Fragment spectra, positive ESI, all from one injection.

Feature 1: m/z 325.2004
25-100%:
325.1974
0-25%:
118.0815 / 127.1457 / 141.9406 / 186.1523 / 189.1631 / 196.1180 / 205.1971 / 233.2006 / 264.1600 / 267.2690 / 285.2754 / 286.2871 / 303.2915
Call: Tentative composition C16H30NaO5+. This ion alone may not settle the call. Observed at 6.7 min.

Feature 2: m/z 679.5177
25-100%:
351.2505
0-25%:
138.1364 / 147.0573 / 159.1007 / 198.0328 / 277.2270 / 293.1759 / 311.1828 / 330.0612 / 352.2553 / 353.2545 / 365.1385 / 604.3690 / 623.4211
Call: Tentative composition C38H72NaO8+. A better scan would help confirm this. Observed at 6.8 min.

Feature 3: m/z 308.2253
25-100%:
133.0638 [C9H9O+] / 161.0592 [C10H9O2+] / 179.0701 [C10H11O3+]
0-25%:
103.0548 [C8H7+] / 105.0699 [C8H9+] / 118.0413 / 134.0714 / 135.0444 [C8H7O2+] / 146.0701 / 161.0973 / 162.0606 / 177.0549 / 180.0741 / 203.1087
Call: Likely Octinoxate, CCCCC(CC)COC(=O)C=Cc1ccc(OC)cc1 (C18H26O3, [M+NH4]+). Likely class: Cinnamic acids and derivatives. Observed at 7.2 min.
Candidates for C18H26O3 [M+NH4]+, with the chance of each: 0.76 Octinoxate, CCCCC(CC)COC(=O)C=Cc1ccc(OC)cc1; 0.07 octyl 3-(4-methoxyphenyl)prop-2-enoate, CCCCCCCCOC(=O)C=Cc1ccc(OC)cc1; 0.17 other

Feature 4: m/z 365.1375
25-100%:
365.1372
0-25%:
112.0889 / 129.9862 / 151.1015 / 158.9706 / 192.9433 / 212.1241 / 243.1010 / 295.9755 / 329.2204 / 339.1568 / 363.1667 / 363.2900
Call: Tentative composition C20H22NaO5+. This ion alone may not settle the call. Observed at 9.8 min.

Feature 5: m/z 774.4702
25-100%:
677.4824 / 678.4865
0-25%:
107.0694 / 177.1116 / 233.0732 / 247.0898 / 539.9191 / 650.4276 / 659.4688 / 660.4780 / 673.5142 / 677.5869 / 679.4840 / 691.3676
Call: Tentative composition C43H69NO9P+. Observed at 7.6 min.

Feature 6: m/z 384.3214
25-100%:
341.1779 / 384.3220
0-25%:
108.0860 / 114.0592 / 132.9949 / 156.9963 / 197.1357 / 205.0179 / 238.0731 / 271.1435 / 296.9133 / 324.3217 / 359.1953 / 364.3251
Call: Tentative composition C26H42NO+. A better scan would help confirm this. Observed at 7.7 min.

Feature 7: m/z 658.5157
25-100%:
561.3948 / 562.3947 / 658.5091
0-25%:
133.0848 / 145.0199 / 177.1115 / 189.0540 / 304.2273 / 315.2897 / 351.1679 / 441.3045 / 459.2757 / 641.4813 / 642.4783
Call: Tentative composition C33H72NO11+. A better scan would help confirm this. Observed at 6.6 min.

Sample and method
Sample origin: Homo sapiens
Instrument: maXis
Study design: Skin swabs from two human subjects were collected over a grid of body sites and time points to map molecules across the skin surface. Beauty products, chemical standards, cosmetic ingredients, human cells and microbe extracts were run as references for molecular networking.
Run details: material: skin swab
Study: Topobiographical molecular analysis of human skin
